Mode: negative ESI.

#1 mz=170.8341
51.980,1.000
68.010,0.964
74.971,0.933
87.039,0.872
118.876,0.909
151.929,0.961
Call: Reads as inorganic or metal-containing ion. Estimated probability 0.65. tR 27.1 min. Energy setting: 53.

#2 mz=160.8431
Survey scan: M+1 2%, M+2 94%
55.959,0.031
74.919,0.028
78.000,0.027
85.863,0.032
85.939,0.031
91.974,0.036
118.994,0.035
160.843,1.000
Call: Reads as inorganic or metal-containing ion. Estimated probability 0.65. tR 27.9 min. Energy setting: 53.

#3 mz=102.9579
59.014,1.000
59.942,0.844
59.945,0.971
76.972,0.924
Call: Reads as inorganic or metal-containing ion. Estimated probability 0.65. The spectrum may be mixed. tR 28.3 min. Energy setting: 53.

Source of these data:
Organism or sample type: Rattus norvegicus
MS platform: Thermo Q Exactive Orbitrap
Health: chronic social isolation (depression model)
Time: 3 weeks treatment
Material: serum
Treatment: vehicle (saline)
Run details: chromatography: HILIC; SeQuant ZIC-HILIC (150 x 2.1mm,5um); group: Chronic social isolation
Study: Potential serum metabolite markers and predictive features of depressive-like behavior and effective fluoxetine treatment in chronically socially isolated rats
